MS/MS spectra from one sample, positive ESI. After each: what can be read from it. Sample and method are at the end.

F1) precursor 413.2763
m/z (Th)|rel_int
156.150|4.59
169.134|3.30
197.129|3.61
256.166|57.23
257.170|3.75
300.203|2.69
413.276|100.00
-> Best ion formula, uncertain: C20H37N4O5+. tR 2.6 min.
Chance of each structure for C20H36N4O5 [M+H]+: 10% CC(C)C(NC(=O)C(NC(=O)C(NC(=O)C1CCCN1)C(C)C)C(C)C)C(=O)O (in silico); 90% none of these
Assigned peaks: 156.150 C8H18N3+; 169.134 C9H17N2O+; 197.129 C10H17N2O2+; 256.166 C12H22N3O3+ (C8H15NO2 lost); 413.276 C20H37N4O5+ (precursor)

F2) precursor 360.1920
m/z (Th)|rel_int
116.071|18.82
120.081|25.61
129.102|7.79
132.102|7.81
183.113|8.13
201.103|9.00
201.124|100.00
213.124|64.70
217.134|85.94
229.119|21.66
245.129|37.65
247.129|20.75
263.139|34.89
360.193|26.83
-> [M+H]+ of C19H25N3O4; probably Phe-Pro-Pro, NC(Cc1ccccc1)C(=O)N1CCCC1C(=O)N1CCCC1C(=O)O or a near isomer. Class: Polypeptides. tR 2.6 min.
Chance of each structure for C19H25N3O4 [M+H]+: 73% Phe-Pro-Pro, NC(Cc1ccccc1)C(=O)N1CCCC1C(=O)N1CCCC1C(=O)O; 6% Pro-Phe-Pro, O=C(NC(Cc1ccccc1)C(=O)N1CCCC1C(=O)O)C1CCCN1; 21% none of these
Assigned peaks: 116.071 C5H10NO2+; 132.102 C6H14NO2+; 183.113 C9H15N2O2+ (C10H11NO2 lost); 201.103 C12H13N2O+ (C7H13NO3 lost); 201.124 C9H17N2O3+ (C10H9NO lost); 213.124 C10H17N2O3+ (C9H9NO lost); 217.134 C13H17N2O+ (C6H9NO3 lost); 229.119 C10H17N2O4+ (C9H9N lost); 245.129 C14H17N2O2+ (C5H9NO2 lost); 263.139 C14H19N2O3+ (C5H7NO lost); 360.193 C19H26N3O4+ (precursor)

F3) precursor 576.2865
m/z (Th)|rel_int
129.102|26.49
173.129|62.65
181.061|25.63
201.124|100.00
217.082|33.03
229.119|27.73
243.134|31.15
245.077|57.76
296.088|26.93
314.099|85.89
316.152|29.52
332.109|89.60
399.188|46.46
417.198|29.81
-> By mass alone: 173.129 C8H17N2O2+. No confident formula. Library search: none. tR 2.6 min.

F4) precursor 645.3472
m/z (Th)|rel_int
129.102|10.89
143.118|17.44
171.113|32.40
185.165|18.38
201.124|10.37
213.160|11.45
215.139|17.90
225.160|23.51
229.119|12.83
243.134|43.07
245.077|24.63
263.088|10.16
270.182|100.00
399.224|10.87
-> Best ion formula, uncertain: C28H49N6O11+. Another ion of the same compound would help confirm this. tR 2.6 min.
Assigned peaks: 143.118 C7H15N2O+; 171.113 C8H15N2O2+; 185.165 C10H21N2O+; 201.124 C9H17N2O3+; 213.160 C11H21N2O2+; 215.139 C10H19N2O3+; 225.160 C12H21N2O2+; 229.119 C10H17N2O4+; 243.134 C11H19N2O4+; 245.077 C9H13N2O6+; 263.088 C9H15N2O7+; 270.182 C13H24N3O3+; 399.224 C18H31N4O6+

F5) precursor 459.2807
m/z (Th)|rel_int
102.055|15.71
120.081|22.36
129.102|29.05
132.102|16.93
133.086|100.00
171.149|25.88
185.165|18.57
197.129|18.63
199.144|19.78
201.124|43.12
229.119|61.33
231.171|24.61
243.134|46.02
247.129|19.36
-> By mass alone: 171.149 C9H19N2O+, 133.086 C6H13O3+, 132.102 C6H14NO2+, 102.055 C4H8NO2+. Possible markers: 133.086 (polyethylene glycol unit). No confident formula. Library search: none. tR 2.6 min.

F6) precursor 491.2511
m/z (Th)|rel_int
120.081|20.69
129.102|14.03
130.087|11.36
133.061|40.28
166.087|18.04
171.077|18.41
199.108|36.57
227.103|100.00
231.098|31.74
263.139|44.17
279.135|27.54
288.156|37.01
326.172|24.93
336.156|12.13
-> Ion C24H35N4O7+, likely [M+H]+ of C24H34N4O7; structure open. tR 2.6 min.
Chance of each structure for C24H34N4O7 [M+H]+: 13% CC(C)C(NC(=O)C(CCC(=O)O)NC(=O)C1CCCN1)C(=O)NC(Cc1ccccc1)C(=O)O (in silico); 87% none of these
Assigned peaks: 130.087 C6H12NO2+; 133.061 C4H9N2O3+; 166.087 C9H12NO2+; 171.077 C7H11N2O3+; 199.108 C9H15N2O3+; 227.103 C10H15N2O4+; 231.098 C9H15N2O5+; 263.139 C14H19N2O3+; 279.135 C14H19N2O4+; 288.156 C12H22N3O5+; 326.172 C15H24N3O5+ (C9H11NO2 lost); 336.156 C16H22N3O5+ (C8H13NO2 lost)

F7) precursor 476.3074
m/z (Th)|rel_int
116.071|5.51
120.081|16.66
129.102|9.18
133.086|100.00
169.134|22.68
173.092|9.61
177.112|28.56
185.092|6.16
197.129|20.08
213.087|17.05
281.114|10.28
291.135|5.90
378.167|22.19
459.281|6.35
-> [M+NH4]+ of C20H42O11; probably decaethylene glycol, OCCOCCOCCOCCOCCOCCOCCOCCOCCOCCO or a near isomer. tR 2.6 min.
Chance of each structure for C20H42O11 [M+NH4]+: 36% decaethylene glycol, OCCOCCOCCOCCOCCOCCOCCOCCOCCOCCO; 64% none of these
Assigned peaks: 133.086 C6H13O3+; 177.112 C8H17O4+; 459.281 C20H43O11+ (NH3 lost)

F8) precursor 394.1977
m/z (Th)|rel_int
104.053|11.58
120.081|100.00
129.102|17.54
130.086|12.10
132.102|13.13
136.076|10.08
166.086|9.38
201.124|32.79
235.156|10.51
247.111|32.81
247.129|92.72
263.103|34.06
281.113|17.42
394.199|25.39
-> [M+H]+ of C19H27N3O6; probably Glu-Val-Phe, CC(C)C(NC(=O)C(N)CCC(=O)O)C(=O)NC(Cc1ccccc1)C(=O)O or a near isomer. This scan alone may not settle the call. tR 2.6 min.
Assigned peaks: 130.086 C6H12NO2+; 132.102 C6H14NO2+; 136.076 C8H10NO+; 166.086 C9H12NO2+; 201.124 C9H17N2O3+ (C10H11NO3 lost); 247.111 C18H15O+ (CH13N3O5 lost); 247.129 C10H19N2O5+ (C9H9NO lost); 263.103 C13H15N2O4+ (C6H13NO2 lost); 281.113 C13H17N2O5+ (C6H11NO lost); 394.199 C19H28N3O6+ (precursor)

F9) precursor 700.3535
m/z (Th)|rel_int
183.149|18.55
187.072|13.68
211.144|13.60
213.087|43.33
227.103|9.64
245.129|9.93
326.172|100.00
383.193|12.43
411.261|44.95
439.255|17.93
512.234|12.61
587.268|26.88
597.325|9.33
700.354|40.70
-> No confident formula. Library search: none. tR 2.6 min.

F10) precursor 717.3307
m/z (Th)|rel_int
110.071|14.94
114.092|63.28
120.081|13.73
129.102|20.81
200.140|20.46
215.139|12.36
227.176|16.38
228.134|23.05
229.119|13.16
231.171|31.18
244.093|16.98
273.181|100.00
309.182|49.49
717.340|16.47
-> By mass alone: 114.092 C6H12NO+, 110.071 C5H8N3+. No confident formula. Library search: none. tR 2.6 min.

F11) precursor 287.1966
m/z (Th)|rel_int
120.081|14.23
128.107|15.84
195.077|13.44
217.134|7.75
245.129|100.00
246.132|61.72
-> Ion C14H27N2O4+, likely [M+H]+ of C14H26N2O4; structure open. Much of the strong signal is not assigned to this ion. tR 2.7 min.

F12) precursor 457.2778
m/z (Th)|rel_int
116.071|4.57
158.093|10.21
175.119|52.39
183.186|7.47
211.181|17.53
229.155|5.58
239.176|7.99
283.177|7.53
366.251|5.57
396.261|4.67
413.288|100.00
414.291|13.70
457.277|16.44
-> Losses from the precursor: CO2 to 413.288. By mass alone: 158.093 C6H12N3O2+. Candidate ion formulas, none certain: C20H37N6O6+ (score 0.11, explains 94%). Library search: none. tR 2.7 min.

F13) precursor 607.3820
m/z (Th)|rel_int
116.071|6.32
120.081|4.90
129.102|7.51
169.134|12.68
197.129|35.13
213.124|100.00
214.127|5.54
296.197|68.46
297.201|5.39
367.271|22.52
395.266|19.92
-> Tentatively CC(C)C(NC(=O)C1CCCN1)C(=O)NC(C(=O)NC(C(=O)N1CCCC1C(=O)N1CCCC1C(=O)O)C(C)C)C(C)C or a related isomer (C30H50N6O7, [M+H]+). Class: Polypeptides. tR 2.7 min.
Chance of each structure for C30H50N6O7 [M+H]+: 64% CC(C)C(NC(=O)C1CCCN1)C(=O)NC(C(=O)NC(C(=O)N1CCCC1C(=O)N1CCCC1C(=O)O)C(C)C)C(C)C; 4% CC(C)C(N)C(=O)N1CCCC1C(=O)NC(C(=O)NC(C(=O)N1CCCC1C(=O)N1CCCC1C(=O)O)C(C)C)C(C)C (in silico); 32% none of these
Assigned peaks: 116.071 C5H10NO2+; 169.134 C9H17N2O+; 197.129 C10H17N2O2+; 213.124 C10H17N2O3+; 296.197 C15H26N3O3+; 367.271 C19H35N4O3+; 395.266 C20H35N4O4+

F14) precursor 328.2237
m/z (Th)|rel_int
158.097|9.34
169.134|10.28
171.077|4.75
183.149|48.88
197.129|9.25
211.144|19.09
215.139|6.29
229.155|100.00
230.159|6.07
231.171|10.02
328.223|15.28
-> Ion C16H30N3O4+, likely [M+H]+ of C16H29N3O4; structure open. Class: Carboxylic acids and derivatives. tR 2.7 min.
Chance of each structure for C16H29N3O4 [M+H]+: 19% Diprotin B, CC(C)CC(NC(=O)C1CCCN1C(=O)C(N)C(C)C)C(=O)O; 9% CCC(C)C(NC(=O)C1CCCN1C(=O)C(N)C(C)C)C(=O)O; 72% none of these
Assigned peaks: 158.097 C11H12N+ (C5H18N2O4 lost); 169.134 C9H17N2O+ (C7H13NO3 lost); 171.077 C7H11N2O3+ (C9H19NO lost); 183.149 C10H19N2O+ (C6H11NO3 lost); 197.129 C10H17N2O2+ (C6H13NO2 lost); 211.144 C11H19N2O2+ (C5H11NO2 lost); 215.139 C10H19N2O3+ (C6H11NO lost); 229.155 C11H21N2O3+ (C5H9NO lost); 231.171 C11H23N2O3+ (C5H7NO lost); 328.223 C16H30N3O4+ (precursor)

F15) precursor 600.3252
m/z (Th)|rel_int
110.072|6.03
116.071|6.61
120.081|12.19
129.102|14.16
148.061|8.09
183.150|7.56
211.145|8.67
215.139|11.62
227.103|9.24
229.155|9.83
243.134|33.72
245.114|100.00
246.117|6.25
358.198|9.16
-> By mass alone: 148.061 C5H10NO4+, 116.071 C5H10NO2+, 110.072 C5H8N3+. Candidate ion formulas, none certain: C27H46N5O10+ (score 0.16, explains 96%). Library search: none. tR 2.7 min.

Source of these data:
Organism or sample type: Bacillus sp. BK100
Acquired on: Q Exactive
Preparation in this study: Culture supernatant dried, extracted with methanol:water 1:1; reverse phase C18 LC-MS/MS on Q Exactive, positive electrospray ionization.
Material: culture supernatant
Method: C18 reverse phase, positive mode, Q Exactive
Extract: methanol-water (1:1)
Medium: R2A
Strain: Bacillus sp. BK100
Project: Populus trees 153 microbial isolates
Keywords: Populus tree, Plant-microbiome
